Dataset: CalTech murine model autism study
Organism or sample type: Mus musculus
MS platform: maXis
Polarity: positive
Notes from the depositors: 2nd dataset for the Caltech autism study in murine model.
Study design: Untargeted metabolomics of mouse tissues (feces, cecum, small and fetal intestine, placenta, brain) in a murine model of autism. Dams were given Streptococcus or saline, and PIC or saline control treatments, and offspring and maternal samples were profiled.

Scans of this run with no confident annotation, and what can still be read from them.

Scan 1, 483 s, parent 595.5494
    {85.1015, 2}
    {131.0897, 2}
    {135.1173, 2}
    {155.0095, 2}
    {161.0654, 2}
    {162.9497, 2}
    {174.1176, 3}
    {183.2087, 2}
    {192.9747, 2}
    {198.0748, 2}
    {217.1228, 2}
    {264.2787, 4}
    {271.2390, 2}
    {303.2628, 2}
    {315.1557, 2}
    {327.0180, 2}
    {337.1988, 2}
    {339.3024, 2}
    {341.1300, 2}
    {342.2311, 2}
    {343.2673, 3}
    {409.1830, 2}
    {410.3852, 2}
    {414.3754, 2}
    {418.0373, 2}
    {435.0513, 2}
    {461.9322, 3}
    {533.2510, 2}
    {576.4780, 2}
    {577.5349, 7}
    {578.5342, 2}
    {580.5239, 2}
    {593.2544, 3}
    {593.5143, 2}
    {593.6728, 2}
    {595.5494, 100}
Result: Low-mass fragments fit 135.1173 C10H15+, 85.1015 C6H13+.

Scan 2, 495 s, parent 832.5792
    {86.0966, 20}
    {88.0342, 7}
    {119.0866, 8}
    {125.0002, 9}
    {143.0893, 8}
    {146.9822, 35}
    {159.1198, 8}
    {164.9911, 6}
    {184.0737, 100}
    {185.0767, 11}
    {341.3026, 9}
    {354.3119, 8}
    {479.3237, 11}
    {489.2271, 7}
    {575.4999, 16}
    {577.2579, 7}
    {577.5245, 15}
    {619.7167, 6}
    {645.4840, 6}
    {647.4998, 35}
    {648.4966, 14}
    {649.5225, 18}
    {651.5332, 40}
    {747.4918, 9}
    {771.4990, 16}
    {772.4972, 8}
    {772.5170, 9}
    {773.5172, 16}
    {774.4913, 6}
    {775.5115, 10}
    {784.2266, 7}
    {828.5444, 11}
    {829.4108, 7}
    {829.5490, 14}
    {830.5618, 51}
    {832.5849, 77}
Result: Tentatively the lipid PC 40:7 (C48H82NO8P, [M+H]+).

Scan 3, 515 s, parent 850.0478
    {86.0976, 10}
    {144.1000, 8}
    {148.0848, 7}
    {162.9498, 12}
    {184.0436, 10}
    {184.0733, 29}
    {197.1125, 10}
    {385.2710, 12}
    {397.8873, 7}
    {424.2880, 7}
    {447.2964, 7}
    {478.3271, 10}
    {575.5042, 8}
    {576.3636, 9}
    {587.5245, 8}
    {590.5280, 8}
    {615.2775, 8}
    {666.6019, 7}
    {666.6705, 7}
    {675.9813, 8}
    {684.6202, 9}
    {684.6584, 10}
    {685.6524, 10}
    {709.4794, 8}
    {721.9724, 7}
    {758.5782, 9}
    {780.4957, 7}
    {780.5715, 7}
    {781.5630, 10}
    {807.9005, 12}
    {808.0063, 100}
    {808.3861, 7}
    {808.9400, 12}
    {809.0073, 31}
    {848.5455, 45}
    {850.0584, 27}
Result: Losses from the precursor: C3H6 to 808.0063. Low-mass fragments fit 86.0976 C5H12N+.

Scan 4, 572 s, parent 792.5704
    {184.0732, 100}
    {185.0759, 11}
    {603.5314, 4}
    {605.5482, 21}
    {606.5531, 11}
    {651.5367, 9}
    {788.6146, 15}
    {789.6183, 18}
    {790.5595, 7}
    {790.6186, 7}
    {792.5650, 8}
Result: Tentative composition C42H83NO10P+. This scan alone may not settle the call.

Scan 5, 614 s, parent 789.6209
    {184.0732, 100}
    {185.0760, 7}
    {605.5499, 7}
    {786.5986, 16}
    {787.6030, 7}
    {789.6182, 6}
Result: Tentatively the lipid PC 36:1 (C44H86NO8P, [M+H]+). The selected precursor is its M+1 isotope peak.

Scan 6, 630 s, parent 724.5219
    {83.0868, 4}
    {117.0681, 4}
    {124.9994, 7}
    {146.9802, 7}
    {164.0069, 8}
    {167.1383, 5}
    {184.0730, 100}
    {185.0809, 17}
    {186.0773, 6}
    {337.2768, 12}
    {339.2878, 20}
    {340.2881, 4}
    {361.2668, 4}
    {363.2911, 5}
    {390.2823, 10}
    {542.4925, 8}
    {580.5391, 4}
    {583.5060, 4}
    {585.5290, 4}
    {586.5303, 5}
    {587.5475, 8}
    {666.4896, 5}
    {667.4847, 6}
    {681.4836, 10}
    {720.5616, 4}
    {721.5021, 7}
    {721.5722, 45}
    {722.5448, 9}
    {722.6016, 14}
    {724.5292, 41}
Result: Tentative composition C41H75NO7P+.

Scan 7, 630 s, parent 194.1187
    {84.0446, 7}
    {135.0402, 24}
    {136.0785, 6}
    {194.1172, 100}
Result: Tentative composition C11H16NO2+. This scan alone may not settle the call.

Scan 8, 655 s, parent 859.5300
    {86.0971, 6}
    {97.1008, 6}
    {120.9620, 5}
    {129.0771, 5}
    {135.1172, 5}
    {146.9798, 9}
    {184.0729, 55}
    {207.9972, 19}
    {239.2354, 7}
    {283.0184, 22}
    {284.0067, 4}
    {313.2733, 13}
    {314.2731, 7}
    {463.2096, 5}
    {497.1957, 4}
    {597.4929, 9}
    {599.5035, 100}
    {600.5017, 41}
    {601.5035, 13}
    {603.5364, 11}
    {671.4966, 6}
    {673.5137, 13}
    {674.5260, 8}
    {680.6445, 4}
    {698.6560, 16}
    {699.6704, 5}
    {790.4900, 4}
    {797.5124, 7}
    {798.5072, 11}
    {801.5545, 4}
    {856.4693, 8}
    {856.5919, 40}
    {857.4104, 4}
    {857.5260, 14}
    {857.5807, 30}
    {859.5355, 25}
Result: Low-mass fragments fit 97.1008 C7H13+, 86.0971 C5H12N+.

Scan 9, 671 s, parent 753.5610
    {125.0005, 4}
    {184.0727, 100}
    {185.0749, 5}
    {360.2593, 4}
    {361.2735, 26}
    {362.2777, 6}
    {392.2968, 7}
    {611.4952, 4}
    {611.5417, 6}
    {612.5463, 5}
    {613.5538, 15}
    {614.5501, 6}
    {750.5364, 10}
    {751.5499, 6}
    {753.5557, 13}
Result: Tentative composition C43H79NO7P+. The selected precursor is its M+1 isotope peak.

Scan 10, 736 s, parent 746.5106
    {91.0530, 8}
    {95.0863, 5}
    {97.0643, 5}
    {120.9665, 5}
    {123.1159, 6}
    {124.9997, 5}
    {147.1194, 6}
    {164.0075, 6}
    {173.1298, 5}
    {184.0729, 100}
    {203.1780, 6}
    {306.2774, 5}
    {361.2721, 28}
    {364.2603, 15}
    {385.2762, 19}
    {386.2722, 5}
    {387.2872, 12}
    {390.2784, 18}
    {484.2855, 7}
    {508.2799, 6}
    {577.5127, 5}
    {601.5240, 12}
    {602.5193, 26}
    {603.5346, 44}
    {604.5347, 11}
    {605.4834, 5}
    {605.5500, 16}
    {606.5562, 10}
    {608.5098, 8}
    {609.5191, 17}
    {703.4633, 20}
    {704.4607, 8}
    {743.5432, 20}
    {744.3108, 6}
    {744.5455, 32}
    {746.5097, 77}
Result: Tentative composition C41H74NNaO7P+.

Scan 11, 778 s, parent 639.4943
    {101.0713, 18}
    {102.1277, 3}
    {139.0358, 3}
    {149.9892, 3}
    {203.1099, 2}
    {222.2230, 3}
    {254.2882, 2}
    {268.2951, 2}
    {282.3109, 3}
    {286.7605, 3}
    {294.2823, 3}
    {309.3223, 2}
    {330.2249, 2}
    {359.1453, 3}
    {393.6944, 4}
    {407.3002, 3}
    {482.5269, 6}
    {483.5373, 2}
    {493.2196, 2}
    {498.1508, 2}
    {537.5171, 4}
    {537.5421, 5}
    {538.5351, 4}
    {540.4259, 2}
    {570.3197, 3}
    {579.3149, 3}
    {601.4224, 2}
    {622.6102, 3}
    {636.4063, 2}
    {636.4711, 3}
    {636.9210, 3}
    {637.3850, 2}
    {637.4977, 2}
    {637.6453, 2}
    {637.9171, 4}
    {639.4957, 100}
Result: Low-mass fragments fit 102.1277 C6H16N+, 101.0713 C4H9N2O+.

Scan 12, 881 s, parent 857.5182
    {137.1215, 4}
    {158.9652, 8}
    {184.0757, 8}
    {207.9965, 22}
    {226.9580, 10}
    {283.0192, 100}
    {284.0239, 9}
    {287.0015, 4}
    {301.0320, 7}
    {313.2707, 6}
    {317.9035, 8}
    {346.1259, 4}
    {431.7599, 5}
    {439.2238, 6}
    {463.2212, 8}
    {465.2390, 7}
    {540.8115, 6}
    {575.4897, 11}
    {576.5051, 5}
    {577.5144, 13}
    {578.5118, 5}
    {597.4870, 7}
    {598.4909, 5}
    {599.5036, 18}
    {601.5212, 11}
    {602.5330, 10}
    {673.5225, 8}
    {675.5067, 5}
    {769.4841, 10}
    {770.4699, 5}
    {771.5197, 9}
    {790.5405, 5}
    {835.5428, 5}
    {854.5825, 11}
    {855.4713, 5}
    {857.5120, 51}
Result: Tentative composition C43H79NaO13P+.

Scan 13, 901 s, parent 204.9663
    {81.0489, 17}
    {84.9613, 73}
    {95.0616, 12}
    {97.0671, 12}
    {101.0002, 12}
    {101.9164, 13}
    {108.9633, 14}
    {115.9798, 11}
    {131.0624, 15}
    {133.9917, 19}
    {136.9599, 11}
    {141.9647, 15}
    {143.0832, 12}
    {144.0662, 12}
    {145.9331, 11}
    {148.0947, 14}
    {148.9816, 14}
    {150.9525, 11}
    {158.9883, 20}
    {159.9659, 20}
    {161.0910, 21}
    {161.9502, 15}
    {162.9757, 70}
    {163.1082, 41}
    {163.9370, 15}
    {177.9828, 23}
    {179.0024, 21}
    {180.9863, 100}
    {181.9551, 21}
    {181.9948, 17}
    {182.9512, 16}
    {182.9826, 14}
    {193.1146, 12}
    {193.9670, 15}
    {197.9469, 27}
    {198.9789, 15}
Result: Not annotated.

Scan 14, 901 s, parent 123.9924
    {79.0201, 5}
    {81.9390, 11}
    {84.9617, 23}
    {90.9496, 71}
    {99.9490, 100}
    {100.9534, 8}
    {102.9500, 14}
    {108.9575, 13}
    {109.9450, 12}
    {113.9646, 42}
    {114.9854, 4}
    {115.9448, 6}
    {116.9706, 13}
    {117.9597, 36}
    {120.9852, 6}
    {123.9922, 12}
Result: Reads as inorganic or metal-containing ion.
